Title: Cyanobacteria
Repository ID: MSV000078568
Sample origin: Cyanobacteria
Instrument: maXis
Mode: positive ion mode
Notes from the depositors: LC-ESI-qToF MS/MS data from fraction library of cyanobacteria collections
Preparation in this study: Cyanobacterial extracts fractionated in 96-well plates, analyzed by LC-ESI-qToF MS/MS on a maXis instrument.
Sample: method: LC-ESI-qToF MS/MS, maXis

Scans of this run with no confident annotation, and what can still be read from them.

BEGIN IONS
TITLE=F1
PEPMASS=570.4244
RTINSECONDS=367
126.1345 4
133.0824 4
134.0900 8
138.0599 4
151.0993 4
156.1040 4
177.1116 6 C8H17O4+
178.1291 5
179.1879 4
190.0526 5
227.0056 4
227.2010 100 C14H27O2+
228.2008 14
295.1007 4
301.2075 5
309.1871 4
313.2730 8 C19H37O3+
359.2773 8
371.2258 6 C16H35O9+ loss of C12H25NO
379.2362 4
387.8777 4
415.2700 5
438.3140 4
487.3578 12 C27H51O7+ loss of CH9NO3
514.3434 4
525.3065 4
551.4169 21
553.3950 13 C28H57O10+ loss of NH3
554.3114 4
554.3932 11 C27H56NO10+ loss of CH4
554.4801 5
561.9238 4
567.4337 7
568.4424 40
568.6338 4
570.4210 41 C28H60NO10+ precursor
END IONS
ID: Likely CCCCCCCCCCCC(=O)OCCOCCOCCOCCOCCOCCOCCOCCO or a close isomer (C28H56O10, [M+NH4]+).
Structure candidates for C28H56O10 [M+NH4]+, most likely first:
CCCCCCCCCCCC(=O)OCCOCCOCCOCCOCCOCCOCCOCCO: 0.71
other: 0.29

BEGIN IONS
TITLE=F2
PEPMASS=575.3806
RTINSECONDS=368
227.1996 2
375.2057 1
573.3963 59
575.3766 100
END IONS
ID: Ion formula probably C28H56NaO10+. Another ion of the same compound would help confirm this.

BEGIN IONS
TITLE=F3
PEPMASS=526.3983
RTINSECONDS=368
111.0851 4
125.1364 4
134.0922 4
137.1283 3
177.1110 8 C8H17O4+
182.9693 4
196.0364 4
199.1755 4
221.1468 4
226.9514 4
227.1994 100 C14H27O2+
228.2010 22
229.2055 7
247.0436 3
258.0499 3
295.1757 3
311.7996 4
313.2765 6
315.2639 3
327.1978 14 C14H31O8+ loss of C12H25NO
359.2676 5
370.8988 3
389.9970 4
401.3311 3
487.0457 4
501.2339 3
507.1239 4
507.3902 34
508.3947 18
509.3661 33 C26H53O9+ loss of NH3
510.3708 7
511.3728 10
524.4138 36
524.7255 4
524.7846 4
526.3987 19 C26H56NO9+ precursor
END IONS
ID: Ion formula probably C26H56NO9+. A better scan would help confirm this.
Structure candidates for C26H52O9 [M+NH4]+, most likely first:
CCCCCCCCCCCC(=O)OCCOCCOCCOCCOCCOCCOCCO: 0.45
other: 0.55

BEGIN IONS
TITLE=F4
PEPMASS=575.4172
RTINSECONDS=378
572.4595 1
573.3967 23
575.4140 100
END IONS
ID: Ion formula probably C29H60NaO9+. Another ion of the same compound would help confirm this.

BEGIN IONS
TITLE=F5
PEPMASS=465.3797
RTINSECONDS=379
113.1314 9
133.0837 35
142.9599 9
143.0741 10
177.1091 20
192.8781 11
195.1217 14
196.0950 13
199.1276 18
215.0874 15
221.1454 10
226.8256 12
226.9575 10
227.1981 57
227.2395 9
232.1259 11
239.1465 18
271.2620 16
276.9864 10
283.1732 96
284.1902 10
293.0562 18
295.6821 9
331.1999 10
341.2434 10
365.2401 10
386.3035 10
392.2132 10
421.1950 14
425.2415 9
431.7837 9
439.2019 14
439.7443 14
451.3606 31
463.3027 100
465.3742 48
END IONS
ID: Ion formula probably C25H53O7+. Another ion of the same compound would help confirm this.

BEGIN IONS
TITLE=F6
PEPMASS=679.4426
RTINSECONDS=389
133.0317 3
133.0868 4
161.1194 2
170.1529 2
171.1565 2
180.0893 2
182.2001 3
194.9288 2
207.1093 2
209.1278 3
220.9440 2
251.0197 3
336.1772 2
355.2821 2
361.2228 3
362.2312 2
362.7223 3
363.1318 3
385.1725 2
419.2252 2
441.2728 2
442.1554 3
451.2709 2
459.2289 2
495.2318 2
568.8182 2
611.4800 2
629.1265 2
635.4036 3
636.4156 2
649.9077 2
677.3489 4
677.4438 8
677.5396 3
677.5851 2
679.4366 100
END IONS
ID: Ion formula probably C33H68KO11+. Another ion of the same compound would help confirm this.

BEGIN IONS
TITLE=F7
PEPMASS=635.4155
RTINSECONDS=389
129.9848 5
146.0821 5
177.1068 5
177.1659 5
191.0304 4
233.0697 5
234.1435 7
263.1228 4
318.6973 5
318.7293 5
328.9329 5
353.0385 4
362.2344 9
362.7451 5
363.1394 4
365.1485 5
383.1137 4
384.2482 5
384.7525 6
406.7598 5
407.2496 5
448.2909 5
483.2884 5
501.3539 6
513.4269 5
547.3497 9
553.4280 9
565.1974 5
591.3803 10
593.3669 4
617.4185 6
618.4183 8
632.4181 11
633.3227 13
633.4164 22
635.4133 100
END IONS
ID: Composition C31H64KO10+; not identified further. Another ion of the same compound would help confirm this.

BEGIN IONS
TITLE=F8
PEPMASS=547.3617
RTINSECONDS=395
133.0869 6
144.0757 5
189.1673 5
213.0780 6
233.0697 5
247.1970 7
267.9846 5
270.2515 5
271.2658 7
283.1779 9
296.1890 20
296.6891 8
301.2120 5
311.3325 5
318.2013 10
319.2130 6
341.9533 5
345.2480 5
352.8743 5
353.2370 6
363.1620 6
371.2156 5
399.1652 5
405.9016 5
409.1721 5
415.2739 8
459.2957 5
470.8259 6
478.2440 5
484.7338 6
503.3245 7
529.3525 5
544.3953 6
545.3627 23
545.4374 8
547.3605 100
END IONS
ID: Ion formula probably C27H56KO8+. Another ion of the same compound would help confirm this.
